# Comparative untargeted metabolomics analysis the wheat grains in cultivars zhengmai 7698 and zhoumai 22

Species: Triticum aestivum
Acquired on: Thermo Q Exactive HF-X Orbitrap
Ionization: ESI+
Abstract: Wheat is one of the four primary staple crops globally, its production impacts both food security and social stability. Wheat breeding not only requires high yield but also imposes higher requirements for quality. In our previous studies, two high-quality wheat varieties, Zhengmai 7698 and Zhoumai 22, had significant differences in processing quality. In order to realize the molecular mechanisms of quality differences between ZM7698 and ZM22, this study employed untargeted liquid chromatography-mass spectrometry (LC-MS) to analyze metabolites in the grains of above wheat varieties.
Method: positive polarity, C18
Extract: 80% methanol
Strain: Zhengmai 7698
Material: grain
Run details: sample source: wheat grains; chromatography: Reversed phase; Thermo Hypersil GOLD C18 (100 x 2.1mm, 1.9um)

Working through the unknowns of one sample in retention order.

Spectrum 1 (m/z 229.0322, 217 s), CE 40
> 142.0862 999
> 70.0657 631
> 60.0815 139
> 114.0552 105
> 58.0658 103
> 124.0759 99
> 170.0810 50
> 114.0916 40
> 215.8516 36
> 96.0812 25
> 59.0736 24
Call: Formula: undetermined. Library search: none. The spectrum may be mixed.

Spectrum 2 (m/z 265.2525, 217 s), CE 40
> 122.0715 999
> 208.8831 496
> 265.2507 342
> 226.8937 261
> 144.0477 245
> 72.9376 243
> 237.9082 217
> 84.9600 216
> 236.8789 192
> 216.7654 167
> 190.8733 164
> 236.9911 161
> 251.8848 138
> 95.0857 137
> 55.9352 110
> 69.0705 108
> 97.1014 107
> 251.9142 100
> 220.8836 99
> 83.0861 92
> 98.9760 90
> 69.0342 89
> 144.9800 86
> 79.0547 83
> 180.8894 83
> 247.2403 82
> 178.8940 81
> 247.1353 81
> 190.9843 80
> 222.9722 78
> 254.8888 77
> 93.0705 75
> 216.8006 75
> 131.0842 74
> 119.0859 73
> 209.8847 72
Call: Composition C18H33O+; not identified further. Another ion of the same compound would help confirm this. The spectrum may be mixed.

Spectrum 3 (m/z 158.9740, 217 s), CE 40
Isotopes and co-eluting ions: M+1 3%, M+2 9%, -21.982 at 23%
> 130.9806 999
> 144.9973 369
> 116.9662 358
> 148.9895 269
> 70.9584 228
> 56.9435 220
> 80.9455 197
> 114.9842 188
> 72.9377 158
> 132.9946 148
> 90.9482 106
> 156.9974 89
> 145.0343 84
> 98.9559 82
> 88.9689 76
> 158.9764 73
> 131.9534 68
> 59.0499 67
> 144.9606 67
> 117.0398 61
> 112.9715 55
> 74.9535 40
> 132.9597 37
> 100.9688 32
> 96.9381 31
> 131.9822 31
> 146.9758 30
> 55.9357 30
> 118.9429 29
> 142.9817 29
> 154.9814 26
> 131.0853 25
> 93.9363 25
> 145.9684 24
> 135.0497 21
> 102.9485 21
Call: Reads as inorganic or metal-containing ion. Confidence 0.80.

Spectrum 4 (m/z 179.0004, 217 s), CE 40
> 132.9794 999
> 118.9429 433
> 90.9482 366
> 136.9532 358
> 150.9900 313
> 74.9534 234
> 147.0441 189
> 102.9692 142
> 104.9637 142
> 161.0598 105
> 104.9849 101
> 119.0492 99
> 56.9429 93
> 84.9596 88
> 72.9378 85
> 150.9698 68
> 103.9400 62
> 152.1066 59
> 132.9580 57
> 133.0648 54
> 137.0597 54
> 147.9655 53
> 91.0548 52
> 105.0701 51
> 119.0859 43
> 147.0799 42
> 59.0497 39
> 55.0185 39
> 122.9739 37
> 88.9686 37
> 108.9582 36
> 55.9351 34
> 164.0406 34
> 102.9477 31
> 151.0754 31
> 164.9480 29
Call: Reads as inorganic or metal-containing ion. Confidence 0.80. The spectrum may be mixed.

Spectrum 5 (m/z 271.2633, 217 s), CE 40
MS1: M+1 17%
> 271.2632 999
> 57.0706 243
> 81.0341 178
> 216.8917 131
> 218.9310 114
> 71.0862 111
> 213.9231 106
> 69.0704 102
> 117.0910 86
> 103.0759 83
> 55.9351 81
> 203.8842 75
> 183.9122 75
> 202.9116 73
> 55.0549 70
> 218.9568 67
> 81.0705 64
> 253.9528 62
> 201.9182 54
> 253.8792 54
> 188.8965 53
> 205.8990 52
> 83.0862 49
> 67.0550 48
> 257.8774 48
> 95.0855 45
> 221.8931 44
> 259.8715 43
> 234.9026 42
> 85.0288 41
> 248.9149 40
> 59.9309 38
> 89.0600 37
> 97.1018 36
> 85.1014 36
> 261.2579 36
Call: C17H35O2+; most likely C17H34O2 as [M+H]+. No structure assigned.

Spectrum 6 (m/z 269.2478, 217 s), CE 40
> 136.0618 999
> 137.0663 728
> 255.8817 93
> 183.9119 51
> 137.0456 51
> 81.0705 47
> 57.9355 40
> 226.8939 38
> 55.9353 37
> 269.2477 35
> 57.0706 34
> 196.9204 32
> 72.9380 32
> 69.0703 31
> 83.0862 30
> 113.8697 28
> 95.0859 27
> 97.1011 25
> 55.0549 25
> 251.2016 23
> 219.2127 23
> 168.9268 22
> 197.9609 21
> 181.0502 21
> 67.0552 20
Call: Best ion formula, uncertain: C17H33O2+. This spectrum alone may not be enough to confirm it. Much of the strong signal is not assigned to this ion. The spectrum may be mixed.

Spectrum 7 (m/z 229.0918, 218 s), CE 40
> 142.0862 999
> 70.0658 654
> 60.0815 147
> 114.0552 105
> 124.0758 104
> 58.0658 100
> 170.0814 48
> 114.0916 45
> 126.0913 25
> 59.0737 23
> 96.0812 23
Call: By mass alone: 114.0552 C5H8NO2+, 70.0658 C4H8N+. Commonly read as 70.0658 (proline immonium), though other structures fit. Formula: undetermined. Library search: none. The spectrum may be mixed.

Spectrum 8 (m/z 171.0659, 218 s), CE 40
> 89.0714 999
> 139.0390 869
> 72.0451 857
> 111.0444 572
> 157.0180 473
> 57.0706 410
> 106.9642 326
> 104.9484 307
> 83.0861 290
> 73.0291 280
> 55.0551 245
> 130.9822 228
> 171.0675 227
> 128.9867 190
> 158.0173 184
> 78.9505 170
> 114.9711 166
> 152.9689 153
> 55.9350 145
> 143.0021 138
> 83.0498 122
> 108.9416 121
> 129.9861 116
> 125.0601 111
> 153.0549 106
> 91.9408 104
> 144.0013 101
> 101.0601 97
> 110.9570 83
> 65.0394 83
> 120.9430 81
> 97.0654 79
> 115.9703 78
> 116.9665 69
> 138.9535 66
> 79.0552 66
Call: Mass differences fit CH4O to 139.0390, C2H4O2 to 111.0444. By mass alone: 153.0549 C8H9O3+, 125.0601 C7H9O2+, 111.0444 C6H7O2+, 101.0601 C5H9O2+, 97.0654 C6H9O+, 89.0714 C3H9N2O+, 83.0861 C6H11+, 83.0498 C5H7O+, 79.0552 C6H7+, 73.0291 C3H5O2+, 65.0394 C5H5+, 57.0706 C4H9+, 55.0551 C4H7+. Formula: undetermined. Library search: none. The spectrum may be mixed.
